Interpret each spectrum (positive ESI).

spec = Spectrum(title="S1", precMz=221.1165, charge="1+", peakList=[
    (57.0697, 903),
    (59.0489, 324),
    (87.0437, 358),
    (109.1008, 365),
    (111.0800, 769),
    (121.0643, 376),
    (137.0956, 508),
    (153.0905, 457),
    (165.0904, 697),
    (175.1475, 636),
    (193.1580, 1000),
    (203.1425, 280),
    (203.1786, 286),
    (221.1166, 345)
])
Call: Ion C13H17O3+, likely [M+H]+ of C13H16O3; structure open. RT 2079 s.
Peaks:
  m/z 57.0697 C4H9+
  m/z 59.0489 C3H7O+
  m/z 87.0437 C4H7O2+
  m/z 109.1008 C8H13+
  m/z 111.0800 C7H11O+
  m/z 121.0643 C8H9O+
  m/z 137.0956 C9H13O+
  m/z 153.0905 C9H13O2+
  m/z 165.0904 C10H13O2+
  m/z 221.1166 C13H17O3+ (precursor)

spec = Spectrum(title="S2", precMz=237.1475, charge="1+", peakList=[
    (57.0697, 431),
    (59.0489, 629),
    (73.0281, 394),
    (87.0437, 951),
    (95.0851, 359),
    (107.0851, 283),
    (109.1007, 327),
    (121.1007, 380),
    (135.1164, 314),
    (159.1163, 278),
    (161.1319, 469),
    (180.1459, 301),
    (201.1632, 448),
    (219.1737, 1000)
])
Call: Ion C14H21O3+, likely [M+H]+ of C14H20O3; structure open. RT 2073 s.
Peaks:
  m/z 57.0697 C4H9+
  m/z 59.0489 C3H7O+
  m/z 73.0281 C3H5O2+
  m/z 87.0437 C4H7O2+
  m/z 95.0851 C7H11+
  m/z 107.0851 C8H11+
  m/z 109.1007 C8H13+
  m/z 121.1007 C9H13+
  m/z 135.1164 C10H15+
  m/z 159.1163 C12H15+
  m/z 161.1319 C12H17+

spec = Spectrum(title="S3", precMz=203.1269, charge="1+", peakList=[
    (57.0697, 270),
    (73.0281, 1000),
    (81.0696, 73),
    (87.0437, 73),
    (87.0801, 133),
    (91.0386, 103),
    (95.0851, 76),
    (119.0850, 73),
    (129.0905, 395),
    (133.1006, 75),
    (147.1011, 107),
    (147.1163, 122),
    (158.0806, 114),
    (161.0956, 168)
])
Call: Ion C10H19O4+, likely [M+H]+ of C10H18O4; structure open. RT 2076 s.
Peaks:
  m/z 57.0697 C4H9+
  m/z 73.0281 C3H5O2+
  m/z 81.0696 C6H9+
  m/z 87.0437 C4H7O2+
  m/z 87.0801 C5H11O+
  m/z 91.0386 C3H7O3+
  m/z 95.0851 C7H11+
  m/z 119.0850 C9H11+
  m/z 129.0905 C7H13O2+
  m/z 147.1011 C7H15O3+

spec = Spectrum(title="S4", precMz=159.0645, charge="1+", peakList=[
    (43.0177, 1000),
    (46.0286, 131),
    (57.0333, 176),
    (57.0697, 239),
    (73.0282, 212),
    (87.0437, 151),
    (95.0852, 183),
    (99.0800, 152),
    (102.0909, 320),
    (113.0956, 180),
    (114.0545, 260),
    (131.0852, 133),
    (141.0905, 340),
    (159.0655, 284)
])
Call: Ion C7H11O4+, likely [M+H]+ of C7H10O4; structure open. RT 2074 s.
Peaks:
  m/z 43.0177 C2H3O+
  m/z 57.0333 C3H5O+
  m/z 57.0697 C4H9+
  m/z 73.0282 C3H5O2+
  m/z 87.0437 C4H7O2+
  m/z 159.0655 C7H11O4+ (precursor)

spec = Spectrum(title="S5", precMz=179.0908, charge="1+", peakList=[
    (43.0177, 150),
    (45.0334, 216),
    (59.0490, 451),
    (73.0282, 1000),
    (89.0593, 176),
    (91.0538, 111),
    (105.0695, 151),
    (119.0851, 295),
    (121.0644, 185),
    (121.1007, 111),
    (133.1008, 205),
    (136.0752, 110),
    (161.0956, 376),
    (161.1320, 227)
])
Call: Ion C7H15O5+, likely [M+H]+ of C7H14O5; structure open. RT 2078 s.
Peaks:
  m/z 43.0177 C2H3O+
  m/z 45.0334 C2H5O+
  m/z 59.0490 C3H7O+
  m/z 73.0282 C3H5O2+
  m/z 89.0593 C4H9O2+

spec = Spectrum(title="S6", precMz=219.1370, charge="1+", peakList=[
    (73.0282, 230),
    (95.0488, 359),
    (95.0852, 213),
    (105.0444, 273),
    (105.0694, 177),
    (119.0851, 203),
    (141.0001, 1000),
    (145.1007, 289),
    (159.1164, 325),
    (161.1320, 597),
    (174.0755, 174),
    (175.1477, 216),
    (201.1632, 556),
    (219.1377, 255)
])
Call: Ion C14H19O2+, likely [M+H]+ of C14H18O2; structure open. RT 2081 s.
Peaks:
  m/z 73.0282 C3H5O2+
  m/z 95.0488 C6H7O+
  m/z 95.0852 C7H11+
  m/z 105.0694 C8H9+
  m/z 119.0851 C9H11+
  m/z 145.1007 C11H13+
  m/z 159.1164 C12H15+
  m/z 161.1320 C12H17+
  m/z 175.1477 C13H19+
  m/z 219.1377 C14H19O2+ (precursor)

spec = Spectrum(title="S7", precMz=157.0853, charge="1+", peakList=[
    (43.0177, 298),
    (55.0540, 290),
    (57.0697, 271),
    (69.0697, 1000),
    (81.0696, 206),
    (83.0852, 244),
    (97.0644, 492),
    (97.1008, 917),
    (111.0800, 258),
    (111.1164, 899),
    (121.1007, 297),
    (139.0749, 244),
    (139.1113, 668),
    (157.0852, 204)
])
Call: Ion C8H13O3+, likely [M+H]+ of C8H12O3; structure open. RT 2078 s.
Peaks:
  m/z 43.0177 C2H3O+
  m/z 55.0540 C4H7+
  m/z 57.0697 C4H9+
  m/z 69.0697 C5H9+
  m/z 81.0696 C6H9+
  m/z 83.0852 C6H11+
  m/z 97.0644 C6H9O+
  m/z 111.0800 C7H11O+
  m/z 139.0749 C8H11O2+
  m/z 157.0852 C8H13O3+ (precursor)

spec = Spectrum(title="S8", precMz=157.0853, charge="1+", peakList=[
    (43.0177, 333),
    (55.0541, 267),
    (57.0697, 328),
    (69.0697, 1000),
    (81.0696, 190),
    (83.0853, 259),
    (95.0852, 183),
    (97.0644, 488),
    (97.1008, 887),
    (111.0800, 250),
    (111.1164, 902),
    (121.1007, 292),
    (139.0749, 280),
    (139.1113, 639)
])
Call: Ion C8H13O3+, likely [M+H]+ of C8H12O3; structure open. RT 2078 s.
Peaks:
  m/z 43.0177 C2H3O+
  m/z 55.0541 C4H7+
  m/z 57.0697 C4H9+
  m/z 69.0697 C5H9+
  m/z 81.0696 C6H9+
  m/z 83.0853 C6H11+
  m/z 95.0852 C7H11+
  m/z 97.0644 C6H9O+
  m/z 111.0800 C7H11O+
  m/z 139.0749 C8H11O2+

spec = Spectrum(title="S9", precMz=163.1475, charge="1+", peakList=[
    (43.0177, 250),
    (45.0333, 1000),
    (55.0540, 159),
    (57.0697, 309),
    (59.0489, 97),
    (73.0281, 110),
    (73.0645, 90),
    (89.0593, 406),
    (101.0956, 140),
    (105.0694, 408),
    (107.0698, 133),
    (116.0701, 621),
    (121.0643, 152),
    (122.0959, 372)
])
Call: Tentative composition C12H19+. May be an in-source fragment. Some main peaks are unassigned, so the spectrum may be mixed. RT 2079 s.

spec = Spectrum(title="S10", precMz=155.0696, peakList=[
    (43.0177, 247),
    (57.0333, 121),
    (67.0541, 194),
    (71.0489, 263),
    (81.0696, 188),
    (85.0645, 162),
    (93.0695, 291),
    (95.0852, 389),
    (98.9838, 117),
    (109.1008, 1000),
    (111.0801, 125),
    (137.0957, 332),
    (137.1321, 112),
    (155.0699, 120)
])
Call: Ion C8H11O3+, likely [M+H]+ of C8H10O3; structure open. RT 2081 s.
Peaks:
  m/z 43.0177 C2H3O+
  m/z 57.0333 C3H5O+
  m/z 67.0541 C5H7+
  m/z 71.0489 C4H7O+
  m/z 81.0696 C6H9+
  m/z 85.0645 C5H9O+
  m/z 93.0695 C7H9+
  m/z 111.0801 C7H11O+
  m/z 155.0699 C8H11O3+ (precursor)

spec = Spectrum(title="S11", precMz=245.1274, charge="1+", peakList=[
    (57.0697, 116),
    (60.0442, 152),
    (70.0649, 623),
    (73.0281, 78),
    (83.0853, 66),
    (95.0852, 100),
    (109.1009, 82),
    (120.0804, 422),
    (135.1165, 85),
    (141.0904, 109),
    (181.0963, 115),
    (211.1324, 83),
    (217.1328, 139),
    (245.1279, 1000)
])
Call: [M+H]+ of C14H16N2O2; probably cyclo(L-Phe-D-Pro), O=C1NC(Cc2ccccc2)C(=O)N2CCCC12 or a near isomer. RT 2080 s.
Peaks:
  m/z 57.0697 C4H9+
  m/z 60.0442 C2H6NO+
  m/z 70.0649 C4H8N+
  m/z 73.0281 C3H5O2+
  m/z 83.0853 C6H11+
  m/z 95.0852 C7H11+
  m/z 109.1009 C8H13+
  m/z 120.0804 C8H10N+
  m/z 135.1165 C10H15+
  m/z 141.0904 C8H13O2+
  m/z 181.0963 C9H13N2O2+
  m/z 217.1328 C13H17N2O+
  m/z 245.1279 C14H17N2O2+ (precursor)
Possible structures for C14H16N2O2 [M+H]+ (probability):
  cyclo(L-Phe-D-Pro), O=C1NC(Cc2ccccc2)C(=O)N2CCCC12, p=79%
  O=C1NC(=O)C(Cc2ccccc2)N2CCCC12, p=3%
  not listed, p=18%

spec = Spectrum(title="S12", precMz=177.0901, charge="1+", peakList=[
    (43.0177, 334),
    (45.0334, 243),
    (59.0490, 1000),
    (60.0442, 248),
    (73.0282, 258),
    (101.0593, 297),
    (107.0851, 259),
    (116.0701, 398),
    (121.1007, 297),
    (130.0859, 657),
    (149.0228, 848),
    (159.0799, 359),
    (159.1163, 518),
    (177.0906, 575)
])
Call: Ion C11H13O2+, likely [M+H]+ of C11H12O2; structure open. RT 2077 s.
Peaks:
  m/z 43.0177 C2H3O+
  m/z 45.0334 C2H5O+
  m/z 59.0490 C3H7O+
  m/z 73.0282 C3H5O2+
  m/z 101.0593 C5H9O2+
  m/z 107.0851 C8H11+
  m/z 121.1007 C9H13+
  m/z 159.0799 C11H11O+
  m/z 177.0906 C11H13O2+ (precursor)

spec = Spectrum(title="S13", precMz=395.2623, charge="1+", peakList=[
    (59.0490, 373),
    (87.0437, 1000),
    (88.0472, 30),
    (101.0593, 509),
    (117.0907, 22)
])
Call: Ion C19H39O8+, likely [M+H]+ of C19H38O8; structure open. RT 2080 s.
Peaks:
  m/z 59.0490 C3H7O+
  m/z 87.0437 C4H7O2+
  m/z 101.0593 C5H9O2+

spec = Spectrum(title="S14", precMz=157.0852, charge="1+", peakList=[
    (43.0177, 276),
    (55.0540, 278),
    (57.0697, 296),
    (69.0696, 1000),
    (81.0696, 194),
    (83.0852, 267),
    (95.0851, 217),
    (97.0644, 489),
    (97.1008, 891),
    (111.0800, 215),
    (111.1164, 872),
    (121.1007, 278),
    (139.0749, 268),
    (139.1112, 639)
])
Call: Ion C8H13O3+, likely [M+H]+ of C8H12O3; structure open. RT 2075 s.
Peaks:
  m/z 43.0177 C2H3O+
  m/z 55.0540 C4H7+
  m/z 57.0697 C4H9+
  m/z 69.0696 C5H9+
  m/z 81.0696 C6H9+
  m/z 83.0852 C6H11+
  m/z 95.0851 C7H11+
  m/z 97.0644 C6H9O+
  m/z 111.0800 C7H11O+
  m/z 139.0749 C8H11O2+

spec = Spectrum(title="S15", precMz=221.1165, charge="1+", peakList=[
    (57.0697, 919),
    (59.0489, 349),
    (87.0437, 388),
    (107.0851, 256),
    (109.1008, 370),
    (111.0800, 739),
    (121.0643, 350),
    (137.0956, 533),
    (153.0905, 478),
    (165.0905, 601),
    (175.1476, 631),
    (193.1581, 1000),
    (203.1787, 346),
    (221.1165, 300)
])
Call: Ion C13H17O3+, likely [M+H]+ of C13H16O3; structure open. RT 2078 s.
Peaks:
  m/z 57.0697 C4H9+
  m/z 59.0489 C3H7O+
  m/z 87.0437 C4H7O2+
  m/z 107.0851 C8H11+
  m/z 109.1008 C8H13+
  m/z 111.0800 C7H11O+
  m/z 121.0643 C8H9O+
  m/z 137.0956 C9H13O+
  m/z 153.0905 C9H13O2+
  m/z 165.0905 C10H13O2+
  m/z 221.1165 C13H17O3+ (precursor)

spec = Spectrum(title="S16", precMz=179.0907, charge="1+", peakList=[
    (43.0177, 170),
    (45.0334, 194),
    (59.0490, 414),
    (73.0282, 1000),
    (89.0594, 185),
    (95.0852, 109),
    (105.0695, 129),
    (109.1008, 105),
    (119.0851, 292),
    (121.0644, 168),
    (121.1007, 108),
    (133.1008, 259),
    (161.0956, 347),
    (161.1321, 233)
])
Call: Ion C7H15O5+, likely [M+H]+ of C7H14O5; structure open. RT 2076 s.
Peaks:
  m/z 43.0177 C2H3O+
  m/z 45.0334 C2H5O+
  m/z 59.0490 C3H7O+
  m/z 73.0282 C3H5O2+
  m/z 89.0594 C4H9O2+

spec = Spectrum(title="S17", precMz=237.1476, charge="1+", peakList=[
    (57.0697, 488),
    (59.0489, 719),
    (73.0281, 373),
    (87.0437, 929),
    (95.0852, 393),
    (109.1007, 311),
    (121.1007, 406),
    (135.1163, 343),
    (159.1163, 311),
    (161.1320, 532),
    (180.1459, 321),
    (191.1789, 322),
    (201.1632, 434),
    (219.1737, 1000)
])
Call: Ion C14H21O3+, likely [M+H]+ of C14H20O3; structure open. RT 2075 s.
Peaks:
  m/z 57.0697 C4H9+
  m/z 59.0489 C3H7O+
  m/z 73.0281 C3H5O2+
  m/z 87.0437 C4H7O2+
  m/z 95.0852 C7H11+
  m/z 109.1007 C8H13+
  m/z 121.1007 C9H13+
  m/z 135.1163 C10H15+
  m/z 159.1163 C12H15+
  m/z 161.1320 C12H17+

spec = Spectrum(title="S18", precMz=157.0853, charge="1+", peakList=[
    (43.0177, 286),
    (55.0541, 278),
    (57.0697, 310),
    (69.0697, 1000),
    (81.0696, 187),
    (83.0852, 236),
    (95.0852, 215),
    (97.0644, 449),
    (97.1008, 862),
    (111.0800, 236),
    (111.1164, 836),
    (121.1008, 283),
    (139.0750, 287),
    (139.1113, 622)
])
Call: Ion C8H13O3+, likely [M+H]+ of C8H12O3; structure open. RT 2077 s.
Peaks:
  m/z 43.0177 C2H3O+
  m/z 55.0541 C4H7+
  m/z 57.0697 C4H9+
  m/z 69.0697 C5H9+
  m/z 81.0696 C6H9+
  m/z 83.0852 C6H11+
  m/z 95.0852 C7H11+
  m/z 97.0644 C6H9O+
  m/z 111.0800 C7H11O+
  m/z 139.0750 C8H11O2+

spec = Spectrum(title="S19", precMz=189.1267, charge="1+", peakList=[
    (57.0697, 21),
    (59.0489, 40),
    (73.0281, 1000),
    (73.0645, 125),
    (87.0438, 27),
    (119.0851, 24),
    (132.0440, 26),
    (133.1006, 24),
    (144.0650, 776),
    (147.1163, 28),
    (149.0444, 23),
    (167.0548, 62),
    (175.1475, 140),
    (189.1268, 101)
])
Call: Tentative composition C13H17O+. This spectrum alone may not be enough to confirm it. Some main peaks are unassigned, so the spectrum may be mixed. RT 2079 s.

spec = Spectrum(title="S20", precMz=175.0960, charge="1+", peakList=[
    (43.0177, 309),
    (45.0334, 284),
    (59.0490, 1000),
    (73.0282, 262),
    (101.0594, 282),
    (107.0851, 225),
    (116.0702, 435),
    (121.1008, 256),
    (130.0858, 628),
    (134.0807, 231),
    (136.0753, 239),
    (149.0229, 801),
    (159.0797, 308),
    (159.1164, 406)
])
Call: Ion C8H15O4+, likely [M+H]+ of C8H14O4; structure open. Some main peaks are unassigned, so the spectrum may be mixed. RT 2081 s.

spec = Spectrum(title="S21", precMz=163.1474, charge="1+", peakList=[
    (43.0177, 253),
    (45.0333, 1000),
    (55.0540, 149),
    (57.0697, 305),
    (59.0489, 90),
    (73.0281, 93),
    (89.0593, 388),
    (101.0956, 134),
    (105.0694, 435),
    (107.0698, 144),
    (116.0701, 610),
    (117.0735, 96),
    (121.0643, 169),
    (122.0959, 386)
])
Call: Tentative composition C12H19+. May be an in-source fragment. Some main peaks are unassigned, so the spectrum may be mixed. RT 2080 s.

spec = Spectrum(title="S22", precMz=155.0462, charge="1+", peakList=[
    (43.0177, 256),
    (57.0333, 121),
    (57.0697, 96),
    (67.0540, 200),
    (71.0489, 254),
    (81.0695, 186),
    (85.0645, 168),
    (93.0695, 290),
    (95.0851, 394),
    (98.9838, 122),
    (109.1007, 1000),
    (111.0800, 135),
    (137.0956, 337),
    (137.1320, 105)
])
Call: Mass differences fit C4H8 to 98.9838. Fragments with one fitting formula: 71.0489 C4H7O+, 67.0540 C5H7+, 57.0697 C4H9+, 57.0333 C3H5O+, 43.0177 C2H3O+. RT 2079 s.

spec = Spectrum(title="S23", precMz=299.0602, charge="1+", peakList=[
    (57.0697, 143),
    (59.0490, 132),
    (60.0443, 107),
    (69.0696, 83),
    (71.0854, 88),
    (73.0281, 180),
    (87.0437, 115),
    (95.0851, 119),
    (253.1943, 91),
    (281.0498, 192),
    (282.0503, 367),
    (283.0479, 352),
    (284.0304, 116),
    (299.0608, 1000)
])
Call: Mass differences fit H2O to 281.0498. Fragments with one fitting formula: 95.0851 C7H11+, 87.0437 C4H7O2+, 73.0281 C3H5O2+, 71.0854 C5H11+, 69.0696 C5H9+, 60.0443 C2H6NO+, 59.0490 C3H7O+, 57.0697 C4H9+. RT 2076 s.

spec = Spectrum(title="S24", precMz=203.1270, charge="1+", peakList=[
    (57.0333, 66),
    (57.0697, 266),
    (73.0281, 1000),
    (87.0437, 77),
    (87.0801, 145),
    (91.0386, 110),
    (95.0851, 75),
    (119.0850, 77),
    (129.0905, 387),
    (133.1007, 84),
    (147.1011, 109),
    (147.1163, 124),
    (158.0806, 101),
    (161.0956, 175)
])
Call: Ion C10H19O4+, likely [M+H]+ of C10H18O4; structure open. RT 2079 s.
Peaks:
  m/z 57.0333 C3H5O+
  m/z 57.0697 C4H9+
  m/z 73.0281 C3H5O2+
  m/z 87.0437 C4H7O2+
  m/z 87.0801 C5H11O+
  m/z 91.0386 C3H7O3+
  m/z 95.0851 C7H11+
  m/z 119.0850 C9H11+
  m/z 129.0905 C7H13O2+
  m/z 147.1011 C7H15O3+

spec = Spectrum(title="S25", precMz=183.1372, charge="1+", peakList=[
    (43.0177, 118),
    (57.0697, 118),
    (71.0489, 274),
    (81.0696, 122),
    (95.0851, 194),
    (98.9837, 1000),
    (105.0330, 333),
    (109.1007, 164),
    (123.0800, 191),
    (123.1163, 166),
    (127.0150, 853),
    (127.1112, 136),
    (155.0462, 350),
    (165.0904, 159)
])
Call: Ion C11H19O2+, likely [M+H]+ of C11H18O2; structure open. Some main peaks are unassigned, so the spectrum may be mixed. RT 2074 s.

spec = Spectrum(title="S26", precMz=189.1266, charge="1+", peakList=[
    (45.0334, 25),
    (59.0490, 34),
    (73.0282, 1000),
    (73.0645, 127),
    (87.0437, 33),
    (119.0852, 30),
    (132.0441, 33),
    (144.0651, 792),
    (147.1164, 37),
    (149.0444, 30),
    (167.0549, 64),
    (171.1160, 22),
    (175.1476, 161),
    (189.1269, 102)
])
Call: Tentative composition C13H17O+. This spectrum alone may not be enough to confirm it. Some main peaks are unassigned, so the spectrum may be mixed. RT 2077 s.

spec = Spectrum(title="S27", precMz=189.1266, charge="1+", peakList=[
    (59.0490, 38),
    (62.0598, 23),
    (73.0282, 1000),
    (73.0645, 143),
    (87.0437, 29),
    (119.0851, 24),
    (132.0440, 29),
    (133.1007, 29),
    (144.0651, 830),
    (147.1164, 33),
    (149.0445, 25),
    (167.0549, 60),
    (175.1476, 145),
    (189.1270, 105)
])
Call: Tentative composition C13H17O+. This spectrum alone may not be enough to confirm it. Some main peaks are unassigned, so the spectrum may be mixed. RT 2080 s.

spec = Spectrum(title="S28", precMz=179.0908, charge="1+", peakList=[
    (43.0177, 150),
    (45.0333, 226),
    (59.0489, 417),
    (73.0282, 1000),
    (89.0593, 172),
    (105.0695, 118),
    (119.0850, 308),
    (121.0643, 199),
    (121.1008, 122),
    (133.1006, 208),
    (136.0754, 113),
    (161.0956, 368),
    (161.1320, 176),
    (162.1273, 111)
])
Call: Ion C7H15O5+, likely [M+H]+ of C7H14O5; structure open. RT 2077 s.
Peaks:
  m/z 43.0177 C2H3O+
  m/z 45.0333 C2H5O+
  m/z 59.0489 C3H7O+
  m/z 73.0282 C3H5O2+
  m/z 89.0593 C4H9O2+

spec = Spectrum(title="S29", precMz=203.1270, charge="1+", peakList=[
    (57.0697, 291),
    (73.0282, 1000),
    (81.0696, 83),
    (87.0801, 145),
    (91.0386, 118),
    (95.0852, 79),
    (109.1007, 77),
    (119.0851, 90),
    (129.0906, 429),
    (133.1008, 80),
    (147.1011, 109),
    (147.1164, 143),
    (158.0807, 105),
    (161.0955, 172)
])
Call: Ion C10H19O4+, likely [M+H]+ of C10H18O4; structure open. RT 2081 s.
Peaks:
  m/z 57.0697 C4H9+
  m/z 73.0282 C3H5O2+
  m/z 81.0696 C6H9+
  m/z 87.0801 C5H11O+
  m/z 91.0386 C3H7O3+
  m/z 95.0852 C7H11+
  m/z 109.1007 C8H13+
  m/z 119.0851 C9H11+
  m/z 129.0906 C7H13O2+
  m/z 147.1011 C7H15O3+

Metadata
Organism or sample type: Archangium primigenium
Acquired on: Orbitrap Fusion
Method: Orbitrap Fusion
Title: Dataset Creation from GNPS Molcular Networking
